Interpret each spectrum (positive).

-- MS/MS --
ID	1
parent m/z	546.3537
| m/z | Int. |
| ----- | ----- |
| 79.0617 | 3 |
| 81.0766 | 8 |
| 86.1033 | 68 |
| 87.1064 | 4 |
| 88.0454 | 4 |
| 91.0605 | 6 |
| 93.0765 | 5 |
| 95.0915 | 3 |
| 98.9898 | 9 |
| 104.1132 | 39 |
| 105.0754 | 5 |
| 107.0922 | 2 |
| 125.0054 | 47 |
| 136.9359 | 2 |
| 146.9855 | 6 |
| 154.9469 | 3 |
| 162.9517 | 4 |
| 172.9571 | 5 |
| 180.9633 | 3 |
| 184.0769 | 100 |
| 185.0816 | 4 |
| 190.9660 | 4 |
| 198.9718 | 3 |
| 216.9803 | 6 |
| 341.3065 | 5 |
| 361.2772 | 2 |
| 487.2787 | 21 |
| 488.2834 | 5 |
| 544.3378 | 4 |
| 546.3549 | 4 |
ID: Likely the lipid LPC 20:3 (C28H52NO7P, [M+H]+). Some main peaks are unassigned, so the spectrum may be mixed. Retention time: 195 s.

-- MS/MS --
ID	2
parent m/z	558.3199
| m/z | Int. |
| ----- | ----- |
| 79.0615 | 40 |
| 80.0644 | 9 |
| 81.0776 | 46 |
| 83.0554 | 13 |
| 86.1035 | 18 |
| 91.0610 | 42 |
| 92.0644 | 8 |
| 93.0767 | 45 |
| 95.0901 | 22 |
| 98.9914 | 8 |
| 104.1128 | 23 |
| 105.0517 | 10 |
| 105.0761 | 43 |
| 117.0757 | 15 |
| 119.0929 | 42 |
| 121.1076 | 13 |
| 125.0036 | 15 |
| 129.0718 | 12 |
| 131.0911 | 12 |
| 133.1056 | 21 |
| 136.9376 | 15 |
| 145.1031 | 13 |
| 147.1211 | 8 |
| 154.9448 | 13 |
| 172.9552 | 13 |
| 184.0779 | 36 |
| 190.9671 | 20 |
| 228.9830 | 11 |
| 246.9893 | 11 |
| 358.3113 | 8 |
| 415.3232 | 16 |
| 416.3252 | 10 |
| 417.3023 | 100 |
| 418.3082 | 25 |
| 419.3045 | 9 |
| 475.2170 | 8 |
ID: Tentative composition C28H49NO8P+. This spectrum alone may not be enough to confirm it. Retention time: 191 s.

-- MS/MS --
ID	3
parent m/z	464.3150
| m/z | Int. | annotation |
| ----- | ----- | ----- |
| 81.0759 | 21 |  |
| 82.0755 | 4 |  |
| 83.0897 | 3 |  |
| 84.0877 | 30 |  |
| 84.9686 | 4 |  |
| 91.0607 | 6 |  |
| 93.0765 | 8 |  |
| 94.0757 | 4 |  |
| 95.0910 | 10 |  |
| 96.0802 | 4 |  |
| 98.1049 | 4 |  |
| 98.9905 | 17 |  |
| 105.0480 | 4 |  |
| 109.1077 | 7 |  |
| 124.1179 | 5 |  |
| 155.0123 | 8 |  |
| 164.9312 | 4 |  |
| 169.1124 | 3 |  |
| 173.0247 | 3 |  |
| 184.0763 | 14 | C12H10NO+ |
| 186.1052 | 4 |  |
| 216.9765 | 3 |  |
| 225.0464 | 4 |  |
| 231.0042 | 3 |  |
| 253.2363 | 4 |  |
| 265.0793 | 4 |  |
| 292.3026 | 100 | C20H38N+ |
| 293.3038 | 11 |  |
| 310.3132 | 36 | C20H40NO+ |
| 311.3218 | 9 |  |
| 351.1534 | 3 |  |
| 391.2996 | 4 |  |
| 419.2727 | 4 |  |
| 446.3123 | 7 |  |
| 462.3086 | 4 |  |
| 464.3164 | 62 | C23H47NO6P+ precursor |
ID: Likely formula C23H46NO6P ([M+H]+, ion C23H47NO6P+). Class: Glycerophospholipids. (p = 0.78). Retention time: 187 s.

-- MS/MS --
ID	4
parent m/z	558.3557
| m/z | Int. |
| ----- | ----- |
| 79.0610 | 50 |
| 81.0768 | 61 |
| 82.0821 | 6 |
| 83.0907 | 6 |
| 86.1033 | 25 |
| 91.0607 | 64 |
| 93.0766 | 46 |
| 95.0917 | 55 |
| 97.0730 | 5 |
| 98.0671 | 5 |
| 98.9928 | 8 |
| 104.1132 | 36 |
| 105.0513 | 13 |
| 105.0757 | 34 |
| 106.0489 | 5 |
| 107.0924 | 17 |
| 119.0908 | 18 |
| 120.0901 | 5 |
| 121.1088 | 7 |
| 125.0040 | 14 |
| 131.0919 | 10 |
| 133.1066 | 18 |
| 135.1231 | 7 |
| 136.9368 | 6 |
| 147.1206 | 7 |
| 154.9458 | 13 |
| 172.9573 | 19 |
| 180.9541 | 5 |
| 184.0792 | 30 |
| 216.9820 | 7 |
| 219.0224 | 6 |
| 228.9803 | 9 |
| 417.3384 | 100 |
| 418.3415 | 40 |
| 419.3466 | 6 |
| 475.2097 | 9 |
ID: The ion is C29H53NO7P+. This scan alone may not settle the call. Some main peaks are unassigned, so the spectrum may be mixed. Retention time: 196 s.

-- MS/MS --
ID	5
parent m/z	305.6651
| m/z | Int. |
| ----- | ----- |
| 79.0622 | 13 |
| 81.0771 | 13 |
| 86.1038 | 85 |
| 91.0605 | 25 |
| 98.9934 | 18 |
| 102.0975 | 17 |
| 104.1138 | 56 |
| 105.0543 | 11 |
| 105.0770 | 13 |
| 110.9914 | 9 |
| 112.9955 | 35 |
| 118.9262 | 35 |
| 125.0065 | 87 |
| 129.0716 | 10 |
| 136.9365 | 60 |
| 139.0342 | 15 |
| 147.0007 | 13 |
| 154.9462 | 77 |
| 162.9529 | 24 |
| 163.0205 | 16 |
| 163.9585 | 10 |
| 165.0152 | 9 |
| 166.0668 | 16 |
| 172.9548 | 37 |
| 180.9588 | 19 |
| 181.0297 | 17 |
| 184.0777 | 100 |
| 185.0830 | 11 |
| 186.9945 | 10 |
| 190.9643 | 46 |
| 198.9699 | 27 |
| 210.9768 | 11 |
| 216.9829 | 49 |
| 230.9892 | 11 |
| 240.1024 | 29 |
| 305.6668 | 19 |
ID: Not annotated. Retention time: 187 s.

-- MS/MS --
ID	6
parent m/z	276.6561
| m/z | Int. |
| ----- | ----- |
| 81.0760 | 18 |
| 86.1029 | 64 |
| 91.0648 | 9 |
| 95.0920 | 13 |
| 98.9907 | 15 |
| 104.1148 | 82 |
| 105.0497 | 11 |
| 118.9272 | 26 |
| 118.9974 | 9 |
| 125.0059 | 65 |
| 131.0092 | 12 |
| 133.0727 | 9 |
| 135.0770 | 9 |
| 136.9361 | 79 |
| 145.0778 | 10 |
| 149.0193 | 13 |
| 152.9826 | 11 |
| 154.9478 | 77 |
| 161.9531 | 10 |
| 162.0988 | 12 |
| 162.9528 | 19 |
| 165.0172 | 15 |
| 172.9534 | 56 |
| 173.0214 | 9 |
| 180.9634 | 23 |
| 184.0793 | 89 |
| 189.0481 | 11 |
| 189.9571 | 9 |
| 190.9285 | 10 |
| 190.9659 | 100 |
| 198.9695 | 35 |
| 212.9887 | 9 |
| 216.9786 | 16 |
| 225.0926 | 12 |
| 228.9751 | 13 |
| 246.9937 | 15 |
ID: Likely inorganic or metal-containing ion. This scan alone may not settle the call. (p = 0.78). Retention time: 180 s.

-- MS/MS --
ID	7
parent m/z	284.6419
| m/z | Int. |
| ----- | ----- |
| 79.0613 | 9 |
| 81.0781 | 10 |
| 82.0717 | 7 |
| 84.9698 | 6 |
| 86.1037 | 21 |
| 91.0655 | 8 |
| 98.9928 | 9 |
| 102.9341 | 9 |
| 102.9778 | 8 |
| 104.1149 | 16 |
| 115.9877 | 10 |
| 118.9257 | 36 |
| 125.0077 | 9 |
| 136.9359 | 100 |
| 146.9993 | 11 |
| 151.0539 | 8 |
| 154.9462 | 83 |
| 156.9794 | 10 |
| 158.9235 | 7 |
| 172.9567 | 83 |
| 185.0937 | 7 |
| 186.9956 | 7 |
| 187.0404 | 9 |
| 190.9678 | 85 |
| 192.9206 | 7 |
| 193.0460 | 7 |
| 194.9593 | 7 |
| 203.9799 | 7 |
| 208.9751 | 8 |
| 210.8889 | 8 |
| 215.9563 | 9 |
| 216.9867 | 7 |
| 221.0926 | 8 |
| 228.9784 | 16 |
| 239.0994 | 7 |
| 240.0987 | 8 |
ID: Likely inorganic or metal-containing ion. (p = 0.80). Retention time: 188 s.

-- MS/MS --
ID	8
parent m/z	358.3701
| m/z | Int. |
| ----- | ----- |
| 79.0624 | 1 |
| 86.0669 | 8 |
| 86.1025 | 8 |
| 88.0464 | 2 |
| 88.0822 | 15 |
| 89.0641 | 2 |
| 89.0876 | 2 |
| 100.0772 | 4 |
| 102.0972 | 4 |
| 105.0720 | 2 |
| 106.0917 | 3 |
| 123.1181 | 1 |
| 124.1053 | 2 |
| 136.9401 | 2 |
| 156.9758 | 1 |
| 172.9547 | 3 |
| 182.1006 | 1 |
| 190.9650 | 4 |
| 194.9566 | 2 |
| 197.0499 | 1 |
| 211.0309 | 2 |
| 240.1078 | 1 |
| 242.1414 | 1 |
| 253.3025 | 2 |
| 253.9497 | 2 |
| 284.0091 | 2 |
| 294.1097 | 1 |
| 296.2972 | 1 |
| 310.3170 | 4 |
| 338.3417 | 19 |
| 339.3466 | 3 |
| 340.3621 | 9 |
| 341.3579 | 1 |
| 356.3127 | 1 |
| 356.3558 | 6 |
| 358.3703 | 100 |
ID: Tentative composition C22H48NO2+. This scan alone may not settle the call. Retention time: 186 s.

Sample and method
Source: Mus musculus
Acquired on: impact
Study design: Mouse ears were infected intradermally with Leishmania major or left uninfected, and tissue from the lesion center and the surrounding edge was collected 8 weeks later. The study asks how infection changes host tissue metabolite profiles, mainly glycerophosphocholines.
Extract: organic (dichloromethane:methanol 3:1)
Treatment: Leishmania major infection
Time: 8 weeks post-infection
Material: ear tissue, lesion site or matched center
Project: Leishmania major ear infection Apr 2017
